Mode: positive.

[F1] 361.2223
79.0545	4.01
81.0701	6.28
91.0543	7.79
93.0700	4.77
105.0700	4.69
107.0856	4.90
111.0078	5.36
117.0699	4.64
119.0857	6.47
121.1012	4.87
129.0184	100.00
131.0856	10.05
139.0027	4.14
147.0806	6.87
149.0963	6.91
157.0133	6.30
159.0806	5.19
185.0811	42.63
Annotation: [M+H]+ of C18H32O7; a weak lead is Tributyl citrate, CCCCOC(=O)CC(O)(CC(=O)OCCCC)C(=O)OCCCC or something close to it. It comes off at 10.5 min.
Annotated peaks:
- 79.0545 = C6H7+
- 81.0701 = C6H9+
- 91.0543 = C7H7+
- 93.0700 = C7H9+
- 105.0700 = C8H9+
- 107.0856 = C8H11+
- 111.0078 = C5H3O3+
- 117.0699 = C9H9+
- 119.0857 = C9H11+
- 121.1012 = C9H13+
- 129.0184 = C5H5O4+
- 131.0856 = C10H11+
- 147.0806 = C10H11O+
- 149.0963 = C10H13O+
- 157.0133 = C6H5O5+
- 159.0806 = C11H11O+
- 185.0811 = C9H13O4+

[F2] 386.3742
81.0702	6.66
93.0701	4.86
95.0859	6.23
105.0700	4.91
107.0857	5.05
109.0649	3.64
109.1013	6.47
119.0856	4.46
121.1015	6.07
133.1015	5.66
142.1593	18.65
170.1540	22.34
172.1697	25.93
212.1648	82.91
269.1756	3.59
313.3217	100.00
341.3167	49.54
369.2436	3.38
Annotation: Ion formula probably C22H48N3O2+. It comes off at 10.5 min.
Annotated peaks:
- 81.0702 = C6H9+
- 93.0701 = C7H9+
- 95.0859 = C7H11+
- 105.0700 = C8H9+
- 107.0857 = C8H11+
- 109.1013 = C8H13+
- 119.0856 = C9H11+
- 121.1015 = C9H13+
- 142.1593 = C9H20N+
- 170.1540 = C10H20NO+
- 172.1697 = C10H22NO+
- 212.1648 = C12H22NO2+
- 313.3217 = C19H41N2O+ (loss of C3H7NO)
- 341.3167 = C20H41N2O2+ (loss of C2H7N)

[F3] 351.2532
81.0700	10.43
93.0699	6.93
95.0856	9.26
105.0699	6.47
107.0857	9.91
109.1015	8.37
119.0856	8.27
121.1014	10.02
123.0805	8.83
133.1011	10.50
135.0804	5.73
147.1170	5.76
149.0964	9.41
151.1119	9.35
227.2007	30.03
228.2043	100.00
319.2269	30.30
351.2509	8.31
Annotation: Likely formula C21H34O4 ([M+H]+, ion C21H35O4+). It comes off at 10.5 min.

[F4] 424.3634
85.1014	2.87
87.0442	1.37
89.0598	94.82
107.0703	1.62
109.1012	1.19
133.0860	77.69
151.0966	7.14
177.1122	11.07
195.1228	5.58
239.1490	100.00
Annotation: Likely Laureth-5, CCCCCCCCCCCCOCCOCCOCCOCCOCCO or a close isomer (C22H46O6, [M+NH4]+). Likely class: Organooxygen compounds. It comes off at 10.5 min.
Annotated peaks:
- 151.0966 = C6H15O4+
- 195.1228 = C8H19O5+
- 239.1490 = C10H23O6+
Structure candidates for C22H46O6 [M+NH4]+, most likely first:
- Laureth-5, CCCCCCCCCCCCOCCOCCOCCOCCOCCO, p=49%
- CCCCCCCCCCC(C)OCCOCCOCCOCCOCCO, p=17%
- CCCCCCCCCC(CC)OCCOCCOCCOCCOCCO, p=9%
- CCCCCCCC(CCCC)OCCOCCOCCOCCOCCO, p=4%
- none of these, p=21%

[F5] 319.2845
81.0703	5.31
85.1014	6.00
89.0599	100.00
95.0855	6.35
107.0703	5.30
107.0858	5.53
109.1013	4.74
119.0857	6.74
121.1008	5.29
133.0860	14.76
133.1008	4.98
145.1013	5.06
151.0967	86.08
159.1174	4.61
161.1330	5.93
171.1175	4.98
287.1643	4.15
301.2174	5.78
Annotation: [M+H]+ of C18H38O4; a weak lead is Triethylene Glycol Monododecyl Ether, CCCCCCCCCCCCOCCOCCOCCO or something close to it. Likely class: Organooxygen compounds. It comes off at 10.6 min.
Annotated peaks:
- 81.0703 = C6H9+
- 85.1014 = C6H13+
- 95.0855 = C7H11+
- 107.0703 = C4H11O3+
- 107.0858 = C8H11+
- 109.1013 = C8H13+
- 119.0857 = C9H11+
- 121.1008 = C9H13+
- 151.0967 = C6H15O4+
- 161.1330 = C12H17+
Structure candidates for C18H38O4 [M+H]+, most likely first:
- Triethylene Glycol Monododecyl Ether, CCCCCCCCCCCCOCCOCCOCCO, p=58%
- none of these, p=42%

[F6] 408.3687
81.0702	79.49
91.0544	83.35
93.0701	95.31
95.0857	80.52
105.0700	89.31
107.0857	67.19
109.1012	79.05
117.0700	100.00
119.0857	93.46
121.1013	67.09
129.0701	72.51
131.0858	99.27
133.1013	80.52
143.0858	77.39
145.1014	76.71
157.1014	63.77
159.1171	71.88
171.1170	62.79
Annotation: Likely formula C22H46O5 ([M+NH4]+, ion C22H50NO5+). A better scan would help confirm this. It comes off at 10.6 min.
Annotated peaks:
- 81.0702 = C6H9+
- 91.0544 = C7H7+
- 93.0701 = C7H9+
- 95.0857 = C7H11+
- 105.0700 = C8H9+
- 107.0857 = C8H11+
- 109.1012 = C8H13+
- 117.0700 = C9H9+
- 119.0857 = C9H11+
- 121.1013 = C9H13+
- 131.0858 = C10H11+
- 159.1171 = C12H15+
Structure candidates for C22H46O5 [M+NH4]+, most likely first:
- 2-[2-[2-(2-tetradecoxyethoxy)ethoxy]ethoxy]ethanol, CCCCCCCCCCCCCCOCCOCCOCCOCCO, p=34%
- none of these, p=66%

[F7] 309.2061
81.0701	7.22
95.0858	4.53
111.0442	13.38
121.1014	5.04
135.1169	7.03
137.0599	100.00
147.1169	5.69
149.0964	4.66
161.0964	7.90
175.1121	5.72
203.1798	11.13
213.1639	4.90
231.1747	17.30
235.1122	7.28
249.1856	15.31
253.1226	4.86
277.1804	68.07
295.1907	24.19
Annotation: Likely formula C18H28O4 ([M+H]+, ion C18H29O4+). It comes off at 10.6 min.
Annotated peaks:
- 81.0701 = C6H9+
- 95.0858 = C7H11+
- 111.0442 = C6H7O2+
- 121.1014 = C9H13+
- 135.1169 = C10H15+
- 137.0599 = C8H9O2+
- 147.1169 = C11H15+
- 149.0964 = C10H13O+
- 161.0964 = C11H13O+
- 175.1121 = C12H15O+
- 203.1798 = C15H23+
- 213.1639 = C16H21+ (loss of C2H8O4)
- 231.1747 = C16H23O+ (loss of C2H6O3)
- 249.1856 = C16H25O2+ (loss of C2H4O2)
- 277.1804 = C17H25O3+ (loss of CH4O)
- 295.1907 = C17H27O4+ (loss of CH2)

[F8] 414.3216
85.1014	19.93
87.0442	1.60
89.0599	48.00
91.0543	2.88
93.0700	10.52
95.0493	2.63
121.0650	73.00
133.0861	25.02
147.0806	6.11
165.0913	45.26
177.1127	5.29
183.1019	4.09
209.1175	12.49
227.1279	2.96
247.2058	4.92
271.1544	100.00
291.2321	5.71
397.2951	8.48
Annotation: Likely formula C23H40O5 ([M+NH4]+, ion C23H44NO5+). It comes off at 10.6 min.
Annotated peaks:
- 85.1014 = C6H13+
- 93.0700 = C7H9+
- 121.0650 = C8H9O+
- 147.0806 = C10H11O+
- 165.0913 = C10H13O2+
- 183.1019 = C10H15O3+
- 209.1175 = C12H17O3+
- 271.1544 = C14H23O5+
- 397.2951 = C23H41O5+ (loss of NH3)
Structure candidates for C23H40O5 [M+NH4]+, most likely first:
- CCCCCCC(C)(C)c1ccc(OCCOCCOCCOCCO)cc1, p=30%
- none of these, p=70%

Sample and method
Source given for the study: Ocean Environmental Samples
Mass spectrometer: Q Exactive
Method: Q Exactive
Dataset: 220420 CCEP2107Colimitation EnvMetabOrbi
Keywords: Ocean
Repository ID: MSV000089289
